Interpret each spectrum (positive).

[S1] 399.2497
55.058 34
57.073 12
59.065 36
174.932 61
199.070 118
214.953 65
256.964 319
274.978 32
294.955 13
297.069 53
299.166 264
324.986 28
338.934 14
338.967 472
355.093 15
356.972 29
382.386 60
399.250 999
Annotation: Ion formula probably C18H40O7P+. It comes off at 313 s.

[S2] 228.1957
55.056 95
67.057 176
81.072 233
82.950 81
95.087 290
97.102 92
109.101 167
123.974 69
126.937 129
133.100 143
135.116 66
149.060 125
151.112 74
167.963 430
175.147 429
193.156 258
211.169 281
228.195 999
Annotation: Neutral losses: NH3 to 211.169. By mass alone: 109.101 C8H13+, 97.102 C7H13+, 95.087 C7H11+. It comes off at 317 s.

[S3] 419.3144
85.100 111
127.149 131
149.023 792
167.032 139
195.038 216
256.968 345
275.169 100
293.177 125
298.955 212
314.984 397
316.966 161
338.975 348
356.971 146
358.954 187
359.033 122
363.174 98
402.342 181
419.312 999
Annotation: Composition C26H43O4+; not identified further. It comes off at 268 s.

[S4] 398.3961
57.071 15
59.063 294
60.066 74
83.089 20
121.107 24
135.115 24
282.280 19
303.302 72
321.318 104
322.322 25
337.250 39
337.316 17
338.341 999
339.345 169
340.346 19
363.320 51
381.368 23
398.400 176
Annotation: Candidate ion formulas, none certain: C25H52NO2+ (score 0.33, explains 36%). It comes off at 276 s.

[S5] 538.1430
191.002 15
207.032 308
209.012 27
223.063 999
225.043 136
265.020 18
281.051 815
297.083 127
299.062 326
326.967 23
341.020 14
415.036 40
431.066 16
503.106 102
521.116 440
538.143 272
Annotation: Neutral losses: NH3 to 521.116, H2O + NH3 to 503.106. It comes off at 271 s.

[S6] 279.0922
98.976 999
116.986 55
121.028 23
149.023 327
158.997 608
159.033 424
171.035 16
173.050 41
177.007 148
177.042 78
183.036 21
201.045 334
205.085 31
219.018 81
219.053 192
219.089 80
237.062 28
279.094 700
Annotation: Reads as metal adduct ion. It comes off at 304 s.

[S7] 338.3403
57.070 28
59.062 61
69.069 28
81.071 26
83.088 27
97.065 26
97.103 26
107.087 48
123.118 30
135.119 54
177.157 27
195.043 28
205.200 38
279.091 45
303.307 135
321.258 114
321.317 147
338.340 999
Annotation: Composition C22H44NO+; not identified further. It comes off at 268 s.

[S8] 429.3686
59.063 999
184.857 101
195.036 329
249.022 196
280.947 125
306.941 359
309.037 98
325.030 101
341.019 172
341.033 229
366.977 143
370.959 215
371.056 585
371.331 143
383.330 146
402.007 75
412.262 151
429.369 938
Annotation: Ion formula probably C24H49N2O4+. This ion alone may not settle the call. It comes off at 258 s.

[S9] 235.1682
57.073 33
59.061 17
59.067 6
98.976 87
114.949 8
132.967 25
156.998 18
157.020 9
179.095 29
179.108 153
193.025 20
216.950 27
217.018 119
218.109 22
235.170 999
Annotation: Composition C15H23O2+; not identified further. A better scan would help confirm this. It comes off at 312 s.

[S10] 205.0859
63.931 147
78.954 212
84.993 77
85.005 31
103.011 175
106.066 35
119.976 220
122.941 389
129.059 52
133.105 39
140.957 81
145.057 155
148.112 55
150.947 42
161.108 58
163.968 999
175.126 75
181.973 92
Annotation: Reads as inorganic or metal-containing ion. It comes off at 257 s.

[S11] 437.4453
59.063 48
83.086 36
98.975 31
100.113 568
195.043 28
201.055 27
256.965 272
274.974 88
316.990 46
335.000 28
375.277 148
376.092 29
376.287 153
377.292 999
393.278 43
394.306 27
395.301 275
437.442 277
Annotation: Ion formula probably C28H57N2O+. A better scan would help confirm this. It comes off at 276 s.

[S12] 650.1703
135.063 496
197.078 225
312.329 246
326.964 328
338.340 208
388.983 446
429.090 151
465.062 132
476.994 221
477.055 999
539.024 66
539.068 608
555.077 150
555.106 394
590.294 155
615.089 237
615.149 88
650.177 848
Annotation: Candidate ion formulas, none certain: C24H32N3O18+ (score 0.10, explains 72%). It comes off at 272 s.

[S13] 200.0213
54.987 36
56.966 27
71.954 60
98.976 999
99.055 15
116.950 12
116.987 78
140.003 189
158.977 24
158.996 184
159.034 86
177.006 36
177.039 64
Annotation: Probably not a sample metabolite as such: calcium adduct ion, CaC6H10NO4+. It comes off at 253 s.

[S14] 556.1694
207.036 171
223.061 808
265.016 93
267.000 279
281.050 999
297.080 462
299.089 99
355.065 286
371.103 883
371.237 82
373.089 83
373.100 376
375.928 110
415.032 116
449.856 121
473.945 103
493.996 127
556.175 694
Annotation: Reads as siloxane background ion. A better scan would help confirm this. It comes off at 269 s.

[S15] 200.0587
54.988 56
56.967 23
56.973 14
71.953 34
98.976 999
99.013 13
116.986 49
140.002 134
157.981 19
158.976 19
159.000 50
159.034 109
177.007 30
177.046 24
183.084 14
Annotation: Probably not a sample metabolite as such: calcium adduct ion, CaC7H14NO3+. It comes off at 263 s.

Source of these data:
Sample: run type: standard; method: positive ion mode; material: lipid standards
Dataset: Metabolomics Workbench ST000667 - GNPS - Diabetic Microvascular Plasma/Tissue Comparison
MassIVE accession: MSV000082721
